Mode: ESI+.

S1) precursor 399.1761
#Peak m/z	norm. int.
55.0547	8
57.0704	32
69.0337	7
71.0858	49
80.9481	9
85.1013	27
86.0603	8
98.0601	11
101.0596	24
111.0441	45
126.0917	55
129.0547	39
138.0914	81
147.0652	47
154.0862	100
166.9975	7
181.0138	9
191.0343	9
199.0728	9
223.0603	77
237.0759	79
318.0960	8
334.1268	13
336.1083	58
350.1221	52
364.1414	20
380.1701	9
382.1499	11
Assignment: Tentative composition C18H27N2O8+. Observed at 3.3 min.
Peak formulas, by exact mass: m/z 382.1499 C18H24NO8+ loss of NH3; m/z 350.1221 C17H20NO7+ loss of CH7NO; m/z 336.1083 C16H18NO7+ loss of C2H9NO; m/z 334.1268 C17H20NO6+ loss of CH7NO2; m/z 318.0960 C16H16NO6+ loss of C2H11NO2; m/z 237.0759 C12H13O5+; m/z 223.0603 C11H11O5+; m/z 191.0343 C10H7O4+; m/z 181.0138 C8H5O5+; m/z 154.0862 C8H12NO2+; m/z 147.0652 C6H11O4+; m/z 138.0914 C8H12NO+; m/z 129.0547 C6H9O3+; m/z 126.0917 C7H12NO+; m/z 111.0441 C6H7O2+; m/z 101.0596 C5H9O2+; m/z 98.0601 C5H8NO+; m/z 86.0603 C4H8NO+; m/z 85.1013 C6H13+; m/z 71.0858 C5H11+; m/z 69.0337 C4H5O+; m/z 57.0704 C4H9+; m/z 55.0547 C4H7+

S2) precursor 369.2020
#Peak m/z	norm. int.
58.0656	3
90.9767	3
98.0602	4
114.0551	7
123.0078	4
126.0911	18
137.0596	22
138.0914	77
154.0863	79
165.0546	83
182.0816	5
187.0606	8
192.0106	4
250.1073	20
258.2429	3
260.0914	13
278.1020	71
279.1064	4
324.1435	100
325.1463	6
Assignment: Tentative composition C18H29N2O6+. Observed at 3.1 min.
Peak formulas, by exact mass: m/z 324.1435 C16H22NO6+ loss of C2H7N; m/z 250.1073 C13H16NO4+; m/z 187.0606 C8H11O5+; m/z 182.0816 C9H12NO3+; m/z 165.0546 C9H9O3+; m/z 154.0863 C8H12NO2+; m/z 138.0914 C8H12NO+; m/z 137.0596 C8H9O2+; m/z 126.0911 C7H12NO+; m/z 114.0551 C5H8NO2+

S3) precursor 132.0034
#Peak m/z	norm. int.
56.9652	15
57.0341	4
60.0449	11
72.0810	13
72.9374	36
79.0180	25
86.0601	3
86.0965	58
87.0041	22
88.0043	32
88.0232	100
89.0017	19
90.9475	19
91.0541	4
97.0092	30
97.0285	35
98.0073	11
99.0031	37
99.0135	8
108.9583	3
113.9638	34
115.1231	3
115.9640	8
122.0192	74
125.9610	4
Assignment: No confident formula. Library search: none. Observed at 3.1 min.

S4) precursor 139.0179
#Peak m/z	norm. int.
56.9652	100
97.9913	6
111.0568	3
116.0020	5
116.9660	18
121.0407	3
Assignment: Reads as inorganic or metal-containing ion. Observed at 3.3 min.

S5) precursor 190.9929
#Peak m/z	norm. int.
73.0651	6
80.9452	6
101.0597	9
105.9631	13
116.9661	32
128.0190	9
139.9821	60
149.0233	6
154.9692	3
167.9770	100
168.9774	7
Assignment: Reads as inorganic or metal-containing ion. Observed at 3.2 min.

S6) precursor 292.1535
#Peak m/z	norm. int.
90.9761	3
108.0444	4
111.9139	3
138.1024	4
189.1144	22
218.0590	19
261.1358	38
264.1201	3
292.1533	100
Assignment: Tentative composition C14H23NNaO4+. This ion alone may not settle the call. Observed at 3.1 min.

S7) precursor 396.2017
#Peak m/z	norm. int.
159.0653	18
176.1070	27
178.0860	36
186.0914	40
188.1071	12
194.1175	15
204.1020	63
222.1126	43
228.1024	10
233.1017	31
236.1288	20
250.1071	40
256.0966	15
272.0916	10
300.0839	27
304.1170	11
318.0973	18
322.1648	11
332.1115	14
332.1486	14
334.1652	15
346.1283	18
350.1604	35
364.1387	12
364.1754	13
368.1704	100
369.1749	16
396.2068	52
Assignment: Likely calcium adduct ion: CaC16H36O8+. Observed at 3.3 min.

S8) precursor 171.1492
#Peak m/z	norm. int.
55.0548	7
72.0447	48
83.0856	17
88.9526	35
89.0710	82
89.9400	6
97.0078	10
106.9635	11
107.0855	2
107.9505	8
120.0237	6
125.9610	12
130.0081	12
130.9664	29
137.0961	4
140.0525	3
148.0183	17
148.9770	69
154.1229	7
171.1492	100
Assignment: The ion is C9H19N2O+. Observed at 3.2 min.

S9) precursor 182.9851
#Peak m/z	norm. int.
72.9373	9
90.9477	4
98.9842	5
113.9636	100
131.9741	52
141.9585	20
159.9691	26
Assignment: Reads as inorganic or metal-containing ion. Observed at 3.2 min.

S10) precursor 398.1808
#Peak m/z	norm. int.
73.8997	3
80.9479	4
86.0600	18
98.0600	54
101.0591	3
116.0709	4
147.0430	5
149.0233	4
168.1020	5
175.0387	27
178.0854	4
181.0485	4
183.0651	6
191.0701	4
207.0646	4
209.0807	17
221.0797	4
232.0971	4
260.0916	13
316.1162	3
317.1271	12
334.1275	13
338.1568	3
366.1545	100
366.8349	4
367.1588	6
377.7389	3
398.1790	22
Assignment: Mass differences fit CH4O to 366.1545. Candidate ion formulas, none certain: C19H28NO8+ (85% of fragment height). Assuming C19H28NO8+: main product ions: 366.1545 C18H24NO7+, 334.1275 C17H20NO6+, 209.0807 C11H13O4+, 207.0646 C11H11O4+, 191.0701 C11H11O3+, 183.0651 C9H11O4+, 175.0387 C10H7O3+, 168.1020 C9H14NO2+, 149.0233 C8H5O3+. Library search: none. Observed at 3.1 min.

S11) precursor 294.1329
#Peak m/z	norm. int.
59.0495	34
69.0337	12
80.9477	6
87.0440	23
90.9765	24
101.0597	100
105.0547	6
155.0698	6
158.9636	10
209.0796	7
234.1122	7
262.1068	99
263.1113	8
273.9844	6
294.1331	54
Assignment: Likely formula C15H19NO5 ([M+H]+, ion C15H20NO5+). Observed at 3.1 min.
Peak formulas, by exact mass: m/z 294.1331 C15H20NO5+ (precursor); m/z 262.1068 C14H16NO4+ loss of CH4O; m/z 234.1122 C13H16NO3+ loss of C2H4O2; m/z 209.0796 C11H13O4+ loss of C4H7NO; m/z 155.0698 C8H11O3+; m/z 105.0547 C4H9O3+; m/z 101.0597 C5H9O2+; m/z 87.0440 C4H7O2+; m/z 69.0337 C4H5O+; m/z 59.0495 C3H7O+

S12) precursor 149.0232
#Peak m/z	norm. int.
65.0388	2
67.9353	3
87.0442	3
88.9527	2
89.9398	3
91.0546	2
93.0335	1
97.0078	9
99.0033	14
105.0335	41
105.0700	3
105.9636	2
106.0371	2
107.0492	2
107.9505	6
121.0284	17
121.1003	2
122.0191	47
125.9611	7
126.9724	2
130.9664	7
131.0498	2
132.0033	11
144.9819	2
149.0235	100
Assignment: Tentative composition C8H5O3+. Possibly formed in the source. Observed at 3.1 min.

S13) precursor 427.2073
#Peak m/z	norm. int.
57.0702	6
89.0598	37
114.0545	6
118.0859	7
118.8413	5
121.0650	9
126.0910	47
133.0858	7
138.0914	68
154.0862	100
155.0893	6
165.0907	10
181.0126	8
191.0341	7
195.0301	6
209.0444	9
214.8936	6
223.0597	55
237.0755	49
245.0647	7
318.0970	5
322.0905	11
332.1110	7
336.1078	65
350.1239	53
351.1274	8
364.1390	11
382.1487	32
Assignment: Mass differences fit C2H7N to 382.1487. Candidate ion formulas, none certain: C20H31N2O8+ (86% of fragment height). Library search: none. Observed at 3.3 min.

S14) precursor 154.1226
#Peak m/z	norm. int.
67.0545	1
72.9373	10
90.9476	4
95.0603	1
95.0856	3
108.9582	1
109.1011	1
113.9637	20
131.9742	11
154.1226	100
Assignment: The ion is C9H16NO+. Observed at 3.2 min.

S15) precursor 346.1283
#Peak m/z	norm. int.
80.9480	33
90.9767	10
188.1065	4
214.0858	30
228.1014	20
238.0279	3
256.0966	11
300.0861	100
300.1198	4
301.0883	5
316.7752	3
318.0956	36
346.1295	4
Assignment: Mass differences fit C2H6O to 300.0861, C5H8O4 to 214.0858. No confident formula. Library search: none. Observed at 3.3 min.

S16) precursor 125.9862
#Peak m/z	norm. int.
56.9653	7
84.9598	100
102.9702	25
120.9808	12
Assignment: Likely calcium adduct ion: CaC3H4NO2+. Observed at 3.3 min.

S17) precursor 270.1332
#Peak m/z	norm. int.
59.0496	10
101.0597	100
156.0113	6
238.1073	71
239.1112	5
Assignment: Likely formula C13H19NO5 ([M+H]+, ion C13H20NO5+). Observed at 3.2 min.
Peak formulas, by exact mass: m/z 238.1073 C12H16NO4+ loss of CH4O; m/z 101.0597 C5H9O2+; m/z 59.0496 C3H7O+

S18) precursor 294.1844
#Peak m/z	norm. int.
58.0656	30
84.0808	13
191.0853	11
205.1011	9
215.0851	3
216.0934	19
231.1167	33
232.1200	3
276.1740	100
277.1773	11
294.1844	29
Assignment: Likely E-10-Hydroxyamitriptyline, CN(C)CCC=C1c2ccccc2CC(O)c2ccccc21 (C20H23NO, [M+H]+). Likely class: Dibenzocycloheptenes. Observed at 3.3 min.
Possible structures for C20H23NO [M+H]+ (probability): E-10-Hydroxyamitriptyline, CN(C)CCC=C1c2ccccc2CC(O)c2ccccc21 73%; CN(C)CCCC1(O)c2ccccc2C=Cc2ccccc21 5%; not listed 22%
Peak formulas, by exact mass: m/z 294.1844 C20H24NO+ (precursor); m/z 276.1740 C20H22N+ loss of H2O; m/z 231.1167 C18H15+ loss of C2H9NO; m/z 216.0934 C17H12+•; m/z 205.1011 C16H13+ loss of C4H11NO; m/z 191.0853 C15H11+; m/z 84.0808 C5H10N+; m/z 58.0656 C3H8N+ dimethyliminium

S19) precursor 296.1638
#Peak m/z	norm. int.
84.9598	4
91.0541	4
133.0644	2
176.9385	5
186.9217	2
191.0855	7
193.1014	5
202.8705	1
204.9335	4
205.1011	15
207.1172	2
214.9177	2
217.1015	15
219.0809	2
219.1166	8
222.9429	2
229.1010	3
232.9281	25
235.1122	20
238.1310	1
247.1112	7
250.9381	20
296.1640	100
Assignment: Mass differences fit C3H9NO2 to 205.1011. No confident formula. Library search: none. Observed at 3.3 min.

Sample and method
Instrument: Q Exactive
Study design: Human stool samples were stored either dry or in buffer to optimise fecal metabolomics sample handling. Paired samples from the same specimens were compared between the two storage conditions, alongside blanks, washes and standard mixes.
This injection: run type: standard; material: standard mix; method: C18 RP UHPLC positive, Q Exactive
Data set: Neurogerm Core buffer-stored samples.
